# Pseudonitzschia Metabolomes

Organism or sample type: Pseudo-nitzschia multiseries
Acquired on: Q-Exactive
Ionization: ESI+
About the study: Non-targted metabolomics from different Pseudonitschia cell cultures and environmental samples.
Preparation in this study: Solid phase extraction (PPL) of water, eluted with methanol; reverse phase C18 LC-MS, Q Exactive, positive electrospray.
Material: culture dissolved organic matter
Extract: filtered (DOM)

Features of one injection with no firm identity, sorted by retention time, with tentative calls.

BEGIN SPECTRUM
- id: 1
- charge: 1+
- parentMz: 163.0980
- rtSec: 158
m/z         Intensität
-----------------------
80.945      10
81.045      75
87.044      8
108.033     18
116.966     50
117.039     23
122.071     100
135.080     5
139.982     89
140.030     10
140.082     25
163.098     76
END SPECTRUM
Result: Tentative composition C8H11N4+.

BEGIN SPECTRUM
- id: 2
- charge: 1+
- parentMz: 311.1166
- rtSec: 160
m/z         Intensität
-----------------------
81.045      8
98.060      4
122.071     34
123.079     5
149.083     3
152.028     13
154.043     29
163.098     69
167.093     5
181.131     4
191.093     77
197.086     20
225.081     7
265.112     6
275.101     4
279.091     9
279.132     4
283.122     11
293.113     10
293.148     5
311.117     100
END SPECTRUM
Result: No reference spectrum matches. Formula candidates: C13H19N4O3S+ (score 0.19, explains 84%). Precursor loses CO to 283.122, CH4O to 279.091. Small ions: 167.093 C7H11N4O+, 163.098 C8H11N4+, 122.071 C6H8N3+, 81.045 C4H5N2+.

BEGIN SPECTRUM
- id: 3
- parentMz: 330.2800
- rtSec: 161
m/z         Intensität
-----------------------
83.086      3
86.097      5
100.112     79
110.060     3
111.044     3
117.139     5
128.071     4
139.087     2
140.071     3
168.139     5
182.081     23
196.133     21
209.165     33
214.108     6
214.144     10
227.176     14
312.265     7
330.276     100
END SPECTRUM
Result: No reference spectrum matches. No formula scored well. Small ions: 168.139 C10H18NO+, 128.071 C6H10NO2+, 117.139 C6H17N2+, 100.112 C6H14N+, 86.097 C5H12N+.

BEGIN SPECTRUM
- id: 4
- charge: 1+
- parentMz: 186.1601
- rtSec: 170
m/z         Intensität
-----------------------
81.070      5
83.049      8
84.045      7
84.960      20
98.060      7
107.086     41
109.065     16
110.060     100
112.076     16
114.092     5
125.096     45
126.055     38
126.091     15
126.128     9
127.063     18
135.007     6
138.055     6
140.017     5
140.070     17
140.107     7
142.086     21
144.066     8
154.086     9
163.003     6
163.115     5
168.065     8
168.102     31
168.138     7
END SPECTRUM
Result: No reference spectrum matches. No formula scored well. Small ions: 126.128 C8H16N+, 126.091 C7H12NO+, 125.096 C8H13O+, 114.092 C6H12NO+, 112.076 C6H10NO+, 98.060 C5H8NO+, 84.045 C4H6NO+, 83.049 C5H7O+, 81.070 C6H9+.

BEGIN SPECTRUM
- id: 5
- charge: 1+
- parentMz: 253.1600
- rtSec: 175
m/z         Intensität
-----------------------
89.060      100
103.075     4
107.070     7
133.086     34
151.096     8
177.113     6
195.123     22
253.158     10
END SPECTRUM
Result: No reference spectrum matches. No formula scored well. Small ions: 133.086 C6H13O3+, 89.060 C4H9O2+. Often a marker: 133.086 (polyethylene glycol unit), 89.060 (polyethylene glycol unit); isomers are possible.

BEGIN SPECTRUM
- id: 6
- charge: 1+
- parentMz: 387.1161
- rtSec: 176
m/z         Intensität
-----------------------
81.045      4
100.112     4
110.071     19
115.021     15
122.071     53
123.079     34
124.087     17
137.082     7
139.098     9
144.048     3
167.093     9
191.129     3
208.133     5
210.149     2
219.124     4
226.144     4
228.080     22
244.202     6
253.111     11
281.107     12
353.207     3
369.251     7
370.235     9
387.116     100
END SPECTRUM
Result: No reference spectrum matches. No formula scored well. Small ions: 167.093 C7H11N4O+, 139.098 C6H11N4+, 137.082 C6H9N4+, 124.087 C6H10N3+, 122.071 C6H8N3+, 110.071 C5H8N3+, 100.112 C6H14N+, 81.045 C4H5N2+. Often a marker: 110.071 (histidine immonium); isomers are possible.

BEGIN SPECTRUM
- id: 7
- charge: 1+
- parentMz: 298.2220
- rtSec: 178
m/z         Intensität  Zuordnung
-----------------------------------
87.044      7           C4H7O2+
89.060      100         C4H9O2+
99.044      6           C5H7O2+
103.076     6           C5H11O2+
107.070     9           C4H11O3+
133.086     56          C6H13O3+
147.102     8           C7H15O3+
151.097     13          C6H15O4+
165.091     5
175.076     6
177.112     21
192.102     6
195.123     75          C8H19O5+
207.102     7
208.134     6
224.128     6
234.113     6
238.108     11
252.124     15
253.165     100         C11H25O6+
280.082     7
280.119     11
END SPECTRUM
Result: Tentative composition C13H32NO6+.

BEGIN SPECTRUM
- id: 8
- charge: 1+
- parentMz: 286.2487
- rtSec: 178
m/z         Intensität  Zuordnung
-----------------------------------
83.049      2           C5H7O+
86.060      3           C4H8NO+
86.876      2
100.076     2           C5H10NO+
100.112     36          C6H14N+
101.060     2           C5H9O2+
105.070     2           C8H9+
114.091     9           C6H12NO+
124.111     2
128.071     2           C6H10NO2+
128.107     3           C7H14NO+
142.123     21          C8H16NO+
156.102     10          C8H14NO2+
168.138     3           C10H18NO+
170.118     39          C9H16NO2+
209.164     16          C12H21N2O+
222.112     2
223.145     2
224.148     6
227.175     9           C12H23N2O2+
241.154     6
250.073     2
251.090     2
268.081     3
268.116     2
268.238     2           C15H30N3O+
286.248     100         C15H32N3O2+ (precursor)
END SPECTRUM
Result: Tentative composition C15H32N3O2+.

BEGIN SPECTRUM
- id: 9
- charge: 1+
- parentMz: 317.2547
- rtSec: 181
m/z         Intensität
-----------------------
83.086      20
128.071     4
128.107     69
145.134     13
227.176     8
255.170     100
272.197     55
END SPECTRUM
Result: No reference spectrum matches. Formula candidates: C15H33N4O3+ (score 0.52, explains 75%). Top candidate: [M+H]+ of C15H32N4O3. Under C15H33N4O3+: assigned ions: 272.197 C13H26N3O3+, 227.176 C12H23N2O2+, 145.134 C7H17N2O+, 128.107 C7H14NO+, 83.086 C6H11+. Precursor loses C2H7N to 272.197.

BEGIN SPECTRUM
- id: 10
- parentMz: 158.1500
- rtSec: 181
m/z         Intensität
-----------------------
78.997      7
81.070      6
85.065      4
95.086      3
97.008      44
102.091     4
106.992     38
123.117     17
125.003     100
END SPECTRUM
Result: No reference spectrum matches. No formula scored well.

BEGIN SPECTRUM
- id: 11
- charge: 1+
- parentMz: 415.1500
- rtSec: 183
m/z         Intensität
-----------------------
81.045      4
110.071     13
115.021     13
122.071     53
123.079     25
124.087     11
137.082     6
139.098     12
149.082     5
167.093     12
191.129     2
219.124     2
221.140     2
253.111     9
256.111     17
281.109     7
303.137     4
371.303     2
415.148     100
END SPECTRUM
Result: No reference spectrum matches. No formula scored well. Small ions: 167.093 C7H11N4O+, 149.082 C7H9N4+, 139.098 C6H11N4+, 137.082 C6H9N4+, 124.087 C6H10N3+, 122.071 C6H8N3+, 110.071 C5H8N3+, 81.045 C4H5N2+. Often a marker: 110.071 (histidine immonium); isomers are possible.

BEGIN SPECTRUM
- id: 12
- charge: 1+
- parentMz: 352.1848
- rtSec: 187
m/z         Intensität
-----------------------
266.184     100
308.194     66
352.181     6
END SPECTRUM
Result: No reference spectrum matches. No formula scored well. Precursor loses CO2 to 308.194, C3H2O3 to 266.184.

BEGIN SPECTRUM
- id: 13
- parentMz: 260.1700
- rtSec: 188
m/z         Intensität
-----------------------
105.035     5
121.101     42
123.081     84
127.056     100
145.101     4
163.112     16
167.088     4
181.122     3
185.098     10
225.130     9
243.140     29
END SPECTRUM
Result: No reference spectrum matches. No formula scored well.

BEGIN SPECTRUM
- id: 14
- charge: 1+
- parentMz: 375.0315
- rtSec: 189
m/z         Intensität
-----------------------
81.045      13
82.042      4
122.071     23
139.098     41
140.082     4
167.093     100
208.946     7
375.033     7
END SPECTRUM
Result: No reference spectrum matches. Formula candidates: C9H13N4NaO9P+ (score 0.63, explains 91%); C16H12ClN4O3S+ (score 0.15, explains 91%). Top candidate: [M+Na]+ of C9H13N4O9P. Under C9H13N4NaO9P+: fragments: 208.946 C2H3NaO8P+, 167.093 C7H11N4O+, 139.098 C6H11N4+, 122.071 C6H8N3+, 81.045 C4H5N2+.

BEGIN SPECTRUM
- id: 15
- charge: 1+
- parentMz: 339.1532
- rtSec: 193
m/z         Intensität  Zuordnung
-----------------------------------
100.112     4
122.071     4
139.121     41          C6H16N2Na+
239.137     100         C10H20N2NaO3+
339.153     65          C14H24N2NaO6+ (precursor)
END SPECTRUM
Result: Likely O=C(O)CCC(=O)NCCCCCCNC(=O)CCC(=O)O (C14H24N2O6, [M+Na]+).
Chance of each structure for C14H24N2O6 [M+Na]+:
- O=C(O)CCC(=O)NCCCCCCNC(=O)CCC(=O)O (0.72)
- not listed (0.28)
